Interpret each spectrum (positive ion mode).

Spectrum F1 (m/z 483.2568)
(483.257 72)[precursor] (267.125 12) (251.125 26)[C12H20NaO4+] (183.102 13)[C10H15O3+] (167.069 16)[C7H12NaO3+] (153.093 11) (149.098 12) (137.060 12)[C8H9O2+] (125.096 14)[C8H13O+] (123.081 16)[C8H11O+] (123.042 100)[C5H8NaO2+] (121.103 11) (117.091 28)[C6H13O2+] (109.103 12) (109.066 12) (107.087 17) (99.045 28)[C5H7O2+] (95.087 11) (95.050 12)[C6H7O+] (93.070 15)[C7H9+] (81.071 12)[C6H9+] (80.025 11)
Annotation: Ion formula probably C23H40NaO9+. Another ion of the same compound would help confirm this. Retention time: 235 s.

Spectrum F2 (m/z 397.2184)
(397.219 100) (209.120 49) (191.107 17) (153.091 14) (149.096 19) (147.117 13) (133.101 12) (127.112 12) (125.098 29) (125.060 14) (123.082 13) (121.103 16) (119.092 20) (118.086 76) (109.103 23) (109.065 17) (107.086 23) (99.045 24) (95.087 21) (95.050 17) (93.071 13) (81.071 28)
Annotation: By mass alone: 149.096 C10H13O+, 147.117 C11H15+, 133.101 C10H13+, 127.112 C8H15O+, 125.060 C7H9O2+, 118.086 C5H12NO2+, 109.065 C7H9O+, 107.086 C8H11+, 99.045 C5H7O2+, 95.050 C6H7O+. Retention time: 232 s.

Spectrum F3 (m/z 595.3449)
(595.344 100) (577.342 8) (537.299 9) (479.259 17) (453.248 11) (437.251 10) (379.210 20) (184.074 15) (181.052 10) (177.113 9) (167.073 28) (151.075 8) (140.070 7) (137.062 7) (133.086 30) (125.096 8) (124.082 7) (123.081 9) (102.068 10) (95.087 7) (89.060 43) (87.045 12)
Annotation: By mass alone: 133.086 C6H13O3+, 125.096 C8H13O+, 123.081 C8H11O+, 89.060 C4H9O2+, 87.045 C4H7O2+. Possible markers: 133.086 (polyethylene glycol unit), 89.060 (polyethylene glycol unit). Retention time: 236 s.

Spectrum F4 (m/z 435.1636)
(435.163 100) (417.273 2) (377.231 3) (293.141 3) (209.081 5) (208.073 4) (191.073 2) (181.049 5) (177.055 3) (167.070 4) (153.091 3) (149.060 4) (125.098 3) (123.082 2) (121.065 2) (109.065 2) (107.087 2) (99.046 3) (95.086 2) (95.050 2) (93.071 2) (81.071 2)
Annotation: By mass alone: 153.091 C9H13O2+, 121.065 C8H9O+, 109.065 C7H9O+, 95.086 C7H11+, 95.050 C6H7O+, 93.071 C7H9+, 81.071 C6H9+. Retention time: 236 s.

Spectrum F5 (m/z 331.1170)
(331.117 100)[precursor] (303.127 5) (288.099 13)[C16H16O5+•] (271.096 8)[C16H15O4+ loss of C2H4O2] (251.164 16) (243.102 5)[C15H15O3+ loss of C3H4O3] (238.063 6)[C15H10O3+•] (233.153 6) (211.075 11)[C14H11O2+] (189.112 5) (183.083 8) (167.070 43)[C9H11O3+] (151.112 5)[C10H15O+] (149.060 6)[C9H9O2+] (137.060 34)[C8H9O2+] (125.098 5) (109.065 7)[C7H9O+] (107.087 5) (99.044 6)[C5H7O2+] (95.086 7)[C7H11+] (93.071 6) (81.070 6)[C6H9+]
Annotation: Ion C18H19O6+, likely [M+H]+ of C18H18O6; structure open. Retention time: 232 s.

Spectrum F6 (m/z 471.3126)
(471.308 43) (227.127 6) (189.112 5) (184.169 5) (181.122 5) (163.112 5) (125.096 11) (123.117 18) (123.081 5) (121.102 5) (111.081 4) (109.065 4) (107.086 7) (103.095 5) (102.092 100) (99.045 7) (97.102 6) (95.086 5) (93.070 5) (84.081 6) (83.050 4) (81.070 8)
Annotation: By mass alone: 163.112 C11H15O+, 125.096 C8H13O+, 123.117 C9H15+, 121.102 C9H13+, 107.086 C8H11+, 102.092 C5H12NO+, 99.045 C5H7O2+, 97.102 C7H13+, 84.081 C5H10N+, 81.070 C6H9+. Retention time: 236 s.

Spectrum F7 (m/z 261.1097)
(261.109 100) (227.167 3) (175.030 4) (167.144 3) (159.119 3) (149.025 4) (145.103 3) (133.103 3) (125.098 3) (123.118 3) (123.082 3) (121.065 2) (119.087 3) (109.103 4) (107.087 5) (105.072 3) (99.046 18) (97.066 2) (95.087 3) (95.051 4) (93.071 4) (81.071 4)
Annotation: The ion is C13H18NaO4+. Another ion of the same compound would help confirm this. Retention time: 234 s.

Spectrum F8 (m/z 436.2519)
(402.219 31) (401.217 100)[C20H33O8+ loss of H2O + NH3] (383.207 22)[C20H31O7+ loss of 2 H2O + NH3] (245.142 42) (231.126 34)[C14H17NO2+•] (227.128 94)[C12H19O4+] (213.112 69)[C11H17O4+] (189.112 39)[C9H17O4+] (175.097 42)[C8H15O4+] (157.088 16)[C11H11N+•] (133.103 14) (125.096 56)[C8H13O+] (123.044 21)[C7H7O2+] (111.081 26)[C7H11O+] (109.065 14)[C7H9O+] (107.086 21)[C8H11+] (99.044 18)[C5H7O2+] (97.102 23)[C7H13+] (95.086 19)[C7H11+] (93.070 16)[C7H9+] (83.086 39)[C6H11+] (81.070 15)[C6H9+]
Annotation: Ion formula probably C20H38NO9+. Retention time: 231 s.

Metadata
Species: Homo sapiens
MS platform: Q Exactive
Preparation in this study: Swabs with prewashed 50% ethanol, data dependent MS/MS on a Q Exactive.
Extract: 50% ethanol swab
Material: skin or object surface swab
Data set: MS Group 4 Person 4.1 through 4.4
